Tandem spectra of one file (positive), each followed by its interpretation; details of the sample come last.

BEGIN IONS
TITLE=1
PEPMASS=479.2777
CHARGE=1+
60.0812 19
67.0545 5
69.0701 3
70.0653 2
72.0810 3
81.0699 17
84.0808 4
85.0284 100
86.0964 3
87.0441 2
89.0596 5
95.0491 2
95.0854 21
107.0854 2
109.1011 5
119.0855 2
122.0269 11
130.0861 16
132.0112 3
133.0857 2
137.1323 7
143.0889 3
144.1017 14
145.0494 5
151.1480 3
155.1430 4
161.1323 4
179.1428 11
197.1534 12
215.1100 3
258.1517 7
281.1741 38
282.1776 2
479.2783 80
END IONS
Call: Fragments with one fitting formula: 144.1017 C7H14NO2+, 137.1323 C10H17+, 130.0861 C6H12NO2+, 109.1011 C8H13+, 95.0854 C7H11+, 85.0284 C4H5O2+, 81.0699 C6H9+, 67.0545 C5H7+, 60.0812 C3H10N+. Tentative formulas, best first: C22H43N2O7S+ (100% of fragment height). Observed at 223 s.

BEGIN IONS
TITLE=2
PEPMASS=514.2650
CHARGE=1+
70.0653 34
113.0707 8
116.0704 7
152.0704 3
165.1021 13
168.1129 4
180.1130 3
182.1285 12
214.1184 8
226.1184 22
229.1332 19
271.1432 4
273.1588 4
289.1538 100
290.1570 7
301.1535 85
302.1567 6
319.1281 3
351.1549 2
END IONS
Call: Fragments with one fitting formula: 165.1021 C9H13N2O+, 116.0704 C5H10NO2+, 113.0707 C5H9N2O+, 70.0653 C4H8N+. Tentative formulas, best first: C26H36N5O6+ (96% of fragment height). Observed at 229 s.

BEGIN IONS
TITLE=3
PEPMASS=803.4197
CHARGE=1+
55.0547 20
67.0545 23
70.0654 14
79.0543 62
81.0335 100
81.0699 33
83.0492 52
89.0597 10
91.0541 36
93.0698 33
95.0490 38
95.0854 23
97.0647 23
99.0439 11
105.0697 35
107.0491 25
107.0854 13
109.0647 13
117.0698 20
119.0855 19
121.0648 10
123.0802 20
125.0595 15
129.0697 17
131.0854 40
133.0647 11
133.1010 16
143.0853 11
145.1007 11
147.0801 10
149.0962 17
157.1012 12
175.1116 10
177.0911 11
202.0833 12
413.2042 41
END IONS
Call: Fragments with one fitting formula: 157.1012 C12H13+, 149.0962 C10H13O+, 145.1007 C11H13+, 143.0853 C11H11+, 133.1010 C10H13+, 131.0854 C10H11+, 129.0697 C10H9+, 125.0595 C7H9O2+, 123.0802 C8H11O+, 121.0648 C8H9O+, 119.0855 C9H11+, 117.0698 C9H9+, 109.0647 C7H9O+, 107.0854 C8H11+, 107.0491 C7H7O+, 105.0697 C8H9+, 99.0439 C5H7O2+, 97.0647 C6H9O+, 95.0854 C7H11+, 95.0490 C6H7O+, 93.0698 C7H9+, 91.0541 C7H7+, 89.0597 C4H9O2+, 83.0492 C5H7O+, 81.0699 C6H9+, 81.0335 C5H5O+, 79.0543 C6H7+, 70.0654 C4H8N+, 67.0545 C5H7+, 55.0547 C4H7+. Observed at 235 s.

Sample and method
Source: Homo sapiens
Instrument: Q Exactive
Study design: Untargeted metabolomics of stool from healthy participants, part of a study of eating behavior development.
Method: C18 RP-UHPLC, Q Exactive, positive mode
Material: stool
Clinical group: healthy
Extract: ethanol-water (9:1)
Data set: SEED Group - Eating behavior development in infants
Tags: Metabolomics
